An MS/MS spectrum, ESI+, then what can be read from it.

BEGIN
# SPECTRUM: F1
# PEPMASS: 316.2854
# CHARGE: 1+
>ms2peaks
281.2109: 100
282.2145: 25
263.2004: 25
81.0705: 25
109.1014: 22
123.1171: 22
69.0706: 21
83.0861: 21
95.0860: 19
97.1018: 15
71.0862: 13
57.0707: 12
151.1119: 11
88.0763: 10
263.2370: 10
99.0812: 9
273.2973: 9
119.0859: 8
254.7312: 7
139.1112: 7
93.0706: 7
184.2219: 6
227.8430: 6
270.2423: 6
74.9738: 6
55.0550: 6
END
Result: C18H38NO3+; most likely C18H34O3 as [M+NH4]+. No structure assigned. Retention time: 294 s.
Peaks:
- 55.0550 = C4H7+
- 57.0707 = C4H9+
- 69.0706 = C5H9+
- 71.0862 = C5H11+
- 81.0705 = C6H9+
- 83.0861 = C6H11+
- 93.0706 = C7H9+
- 95.0860 = C7H11+
- 97.1018 = C7H13+
- 99.0812 = C6H11O+
- 109.1014 = C8H13+
- 119.0859 = C9H11+ (C9H27NO3 lost)
- 123.1171 = C9H15+ (C9H23NO3 lost)
- 139.1112 = C9H15O+ (C9H23NO2 lost)
- 151.1119 = C10H15O+ (C8H23NO2 lost)
- 263.2370 = C18H31O+ (2 H2O + NH3 lost)

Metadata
Source: Homo sapiens
Mass spectrometer: Q Exactive
Study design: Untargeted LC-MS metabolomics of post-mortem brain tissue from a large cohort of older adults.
Sample metadata: material: brain tissue
Dataset: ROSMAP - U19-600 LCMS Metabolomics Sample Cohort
Tags: brain
MassIVE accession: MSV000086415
